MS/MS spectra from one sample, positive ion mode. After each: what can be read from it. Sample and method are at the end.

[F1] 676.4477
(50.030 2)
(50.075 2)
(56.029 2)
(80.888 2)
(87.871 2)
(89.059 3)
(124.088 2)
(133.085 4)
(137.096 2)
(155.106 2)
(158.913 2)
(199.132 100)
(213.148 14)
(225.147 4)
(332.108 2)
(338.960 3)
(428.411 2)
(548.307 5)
Ion C31H66NO14+, likely [M+NH4]+ of C31H62O14; structure open. Confidence 0.76. tR 448 s.
Annotated peaks: 213.148 = C12H21O3+ | 199.132 = C11H19O3+

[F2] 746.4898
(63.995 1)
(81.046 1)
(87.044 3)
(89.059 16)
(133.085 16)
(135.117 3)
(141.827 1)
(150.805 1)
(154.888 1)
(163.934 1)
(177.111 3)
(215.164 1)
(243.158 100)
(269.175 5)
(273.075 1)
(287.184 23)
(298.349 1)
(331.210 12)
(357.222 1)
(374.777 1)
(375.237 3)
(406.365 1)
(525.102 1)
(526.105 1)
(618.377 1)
By mass alone: 89.059 C4H9O2+. Often a marker: 89.059 (polyethylene glycol unit); isomers are possible. tR 426 s.

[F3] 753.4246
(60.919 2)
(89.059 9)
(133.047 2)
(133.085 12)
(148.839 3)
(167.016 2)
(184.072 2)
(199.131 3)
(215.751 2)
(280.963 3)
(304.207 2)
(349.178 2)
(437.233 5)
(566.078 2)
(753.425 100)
Ion C34H66NaO16+, likely [M+Na]+ of C34H66O16; structure open. This ion alone may not settle the call. Confidence 0.74. tR 442 s.
Annotated peaks: 753.425 = C34H66NaO16+ precursor | 437.233 = C18H38NaO10+ | 349.178 = C23H25O3+ | 199.131 = C11H19O3+ | 184.072 = C9H12O4+• | 89.059 = C4H9O2+

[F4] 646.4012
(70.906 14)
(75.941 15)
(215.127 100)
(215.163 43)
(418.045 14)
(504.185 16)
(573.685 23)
Ion C29H60NO14+, likely [M+NH4]+ of C29H56O14; structure open. This scan alone may not settle the call. Confidence 0.92. tR 403 s.
Annotated peaks: 215.163 = C12H23O3+ | 215.127 = C11H19O4+
Chance of each structure for C29H56O14 [M+NH4]+: COC(=O)CCCCCCC(=O)OCCOCCOCCOCCOCCOCCOCCOCCOCCOCCO (in silico) (0.07) | O=C(O)CCCCCCCC(=O)OCCOCCOCCOCCOCCOCCOCCOCCOCCOCCO (in silico) (0.03) | none of these (0.90)

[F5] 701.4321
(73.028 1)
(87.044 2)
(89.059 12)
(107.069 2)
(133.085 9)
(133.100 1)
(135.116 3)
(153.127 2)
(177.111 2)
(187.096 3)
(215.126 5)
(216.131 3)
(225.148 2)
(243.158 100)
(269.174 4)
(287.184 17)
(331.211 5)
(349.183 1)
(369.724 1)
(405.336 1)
Tentative composition C33H65O15+. This ion alone may not settle the call. Confidence 0.82. tR 426 s.
Annotated peaks: 331.211 = C17H31O6+ | 287.184 = C15H27O5+ | 269.174 = C15H25O4+ | 243.158 = C13H23O4+ | 215.126 = C11H19O4+ | 89.059 = C4H9O2+

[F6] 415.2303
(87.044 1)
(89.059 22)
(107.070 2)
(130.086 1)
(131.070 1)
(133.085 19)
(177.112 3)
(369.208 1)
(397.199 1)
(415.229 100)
Candidate ion formulas, none certain: C19H36NaO8+ (score 0.63, explains 80%). Top candidate: [M+Na]+ of C19H36O8. If C19H36NaO8+: fragments: 177.112 C8H17O4+, 107.070 C4H11O3+, 89.059 C4H9O2+, 87.044 C4H7O2+. tR 400 s.

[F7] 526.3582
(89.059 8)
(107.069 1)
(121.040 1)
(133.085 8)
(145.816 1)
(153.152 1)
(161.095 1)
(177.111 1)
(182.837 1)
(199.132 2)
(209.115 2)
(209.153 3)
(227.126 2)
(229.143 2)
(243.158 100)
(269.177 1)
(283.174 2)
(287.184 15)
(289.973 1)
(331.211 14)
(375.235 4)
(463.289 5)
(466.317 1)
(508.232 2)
Tentative composition C25H52NO10+. This ion alone may not settle the call. Confidence 0.68. tR 410 s.
Annotated peaks: 463.289 = C23H43O9+ | 287.184 = C15H27O5+ | 243.158 = C13H23O4+ | 89.059 = C4H9O2+

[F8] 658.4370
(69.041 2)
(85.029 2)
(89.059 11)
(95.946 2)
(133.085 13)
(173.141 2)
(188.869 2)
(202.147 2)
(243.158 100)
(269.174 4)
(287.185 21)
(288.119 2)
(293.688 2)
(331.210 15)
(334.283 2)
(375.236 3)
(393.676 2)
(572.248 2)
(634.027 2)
Candidate ion formulas, none certain: C31H64NO13+ (score 0.61, explains 66%). Top candidate: [M+NH4]+ of C31H60O13. If C31H64NO13+: peaks explained: 331.210 C17H31O6+, 287.185 C15H27O5+, 269.174 C15H25O4+, 243.158 C13H23O4+, 89.059 C4H9O2+. tR 422 s.

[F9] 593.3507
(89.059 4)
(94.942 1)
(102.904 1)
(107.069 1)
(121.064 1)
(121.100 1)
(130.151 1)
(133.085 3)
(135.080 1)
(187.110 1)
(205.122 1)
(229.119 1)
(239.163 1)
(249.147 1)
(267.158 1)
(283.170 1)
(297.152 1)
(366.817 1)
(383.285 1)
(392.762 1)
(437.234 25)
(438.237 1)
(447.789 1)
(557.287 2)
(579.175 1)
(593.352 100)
By mass alone: 89.059 C4H9O2+. tR 432 s.

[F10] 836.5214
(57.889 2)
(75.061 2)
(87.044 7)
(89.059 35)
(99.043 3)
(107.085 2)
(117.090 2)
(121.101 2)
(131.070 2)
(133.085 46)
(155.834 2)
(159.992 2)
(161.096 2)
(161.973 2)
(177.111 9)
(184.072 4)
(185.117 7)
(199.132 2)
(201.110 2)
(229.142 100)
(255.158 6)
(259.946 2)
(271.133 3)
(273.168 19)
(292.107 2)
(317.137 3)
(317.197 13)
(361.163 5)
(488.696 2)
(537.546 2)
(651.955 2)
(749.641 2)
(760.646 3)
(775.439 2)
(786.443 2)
Ion C38H78NO18+, likely [M+NH4]+ of C38H74O18; structure open. Confidence 0.86. tR 409 s.
Annotated peaks: 361.163 = C20H25O6+ | 317.197 = C19H27NO3+• | 273.168 = C14H25O5+ | 255.158 = C14H23O4+ | 229.142 = C12H21O4+ | 185.117 = C10H17O3+ | 177.111 = C8H17O4+ | 89.059 = C4H9O2+ | 87.044 = C4H7O2+
Chance of each structure for C38H74O18 [M+NH4]+: O=C(O)CCCCCCCCC(=O)OCCOCCOCCOCCOCCOCCOCCOCCOCCOCCOCCOCCOCCOCCO (in silico) (0.09) | O=C(CCCCCCCCC(=O)OCCOCCOCCOCCOCCOCCOCCO)OCCOCCOCCOCCOCCOCCOCCO (in silico) (0.04) | none of these (0.87)

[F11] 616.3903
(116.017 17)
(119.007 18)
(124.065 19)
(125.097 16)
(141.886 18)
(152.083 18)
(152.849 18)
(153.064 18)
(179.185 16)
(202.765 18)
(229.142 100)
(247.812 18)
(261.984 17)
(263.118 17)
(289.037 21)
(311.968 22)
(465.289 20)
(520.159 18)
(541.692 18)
Composition C28H58NO13+; not identified further. This scan alone may not settle the call. tR 432 s.

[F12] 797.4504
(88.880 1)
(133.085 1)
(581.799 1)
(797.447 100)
Tentative composition C36H70NaO17+. This ion alone may not settle the call. tR 443 s.

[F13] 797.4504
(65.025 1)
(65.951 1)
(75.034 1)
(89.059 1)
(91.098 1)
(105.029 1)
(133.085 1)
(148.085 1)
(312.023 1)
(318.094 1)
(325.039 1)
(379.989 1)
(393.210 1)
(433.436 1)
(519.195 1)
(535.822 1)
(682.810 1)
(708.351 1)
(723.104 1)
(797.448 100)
Ion C36H70NaO17+, likely [M+Na]+ of C36H70O17; structure open. This ion alone may not settle the call. Confidence 0.75. tR 405 s.
Annotated peaks: 797.448 = C36H70NaO17+ precursor | 433.436 = C28H58NaO+ | 393.210 = C18H33O9+ | 325.039 = C10H13O12+ | 318.094 = C13H18O9+• | 89.059 = C4H9O2+

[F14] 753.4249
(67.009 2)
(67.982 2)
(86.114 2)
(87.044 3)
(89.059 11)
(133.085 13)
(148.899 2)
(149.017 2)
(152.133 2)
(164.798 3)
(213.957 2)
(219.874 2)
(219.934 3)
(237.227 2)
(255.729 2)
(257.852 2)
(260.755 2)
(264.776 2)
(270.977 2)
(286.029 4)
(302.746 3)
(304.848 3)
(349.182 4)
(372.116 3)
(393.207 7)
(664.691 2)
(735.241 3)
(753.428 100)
By mass alone: 89.059 C4H9O2+, 87.044 C4H7O2+. Often a marker: 89.059 (polyethylene glycol unit); isomers are possible. tR 403 s.

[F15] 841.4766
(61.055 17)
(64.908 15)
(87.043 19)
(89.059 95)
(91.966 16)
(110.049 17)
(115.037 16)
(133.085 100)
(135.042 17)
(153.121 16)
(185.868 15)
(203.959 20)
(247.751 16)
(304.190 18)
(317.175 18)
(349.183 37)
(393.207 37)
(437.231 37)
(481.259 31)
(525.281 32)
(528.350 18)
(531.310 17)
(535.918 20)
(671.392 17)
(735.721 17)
Ion C38H74NaO18+, likely [M+Na]+ of C38H74O18; structure open. This ion alone may not settle the call. Confidence 0.74. tR 408 s.
Annotated peaks: 531.310 = C25H48NaO10+ | 481.259 = C20H42NaO11+ | 437.231 = C27H33O5+ | 393.207 = C16H34NaO9+ | 349.183 = C14H30NaO8+ | 135.042 = C6H8NaO2+ | 115.037 = C5H7O3+ | 89.059 = C4H9O2+ | 87.043 = C4H7O2+

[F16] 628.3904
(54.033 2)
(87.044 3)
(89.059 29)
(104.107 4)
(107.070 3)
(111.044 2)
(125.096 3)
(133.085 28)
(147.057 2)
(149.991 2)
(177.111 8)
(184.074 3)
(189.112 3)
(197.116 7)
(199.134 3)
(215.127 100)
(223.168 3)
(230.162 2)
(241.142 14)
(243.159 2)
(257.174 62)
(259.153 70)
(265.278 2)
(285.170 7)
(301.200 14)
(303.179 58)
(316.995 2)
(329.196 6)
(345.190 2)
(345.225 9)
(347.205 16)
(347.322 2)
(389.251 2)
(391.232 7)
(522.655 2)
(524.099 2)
Candidate ion formulas, none certain: C29H58NO13+ (score 0.61, explains 95%). Top candidate: [M+NH4]+ of C29H54O13. If C29H58NO13+: fragment formulas: 391.232 C19H35O8+, 347.205 C17H31O7+, 345.225 C18H33O6+, 303.179 C15H27O6+, 301.200 C16H29O5+, 259.153 C13H23O5+, 257.174 C14H25O4+, 241.142 C13H21O4+, 215.127 C11H19O4+, 197.116 C11H17O3+, 177.111 C8H17O4+, 89.059 C4H9O2+. tR 447 s.

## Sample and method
Source given for the study: environmental samples
Acquired on: LTQ Orbitrap Elite
Sample: latitude and longitude as deposited: 32.58 N, 117.13 W; material: seawater or river water; site: Imperial Beach; method: LC-MS/MS positive mode, LTQ Orbitrap Elite; setting: surf zone; extract: PPL solid-phase extraction
Title: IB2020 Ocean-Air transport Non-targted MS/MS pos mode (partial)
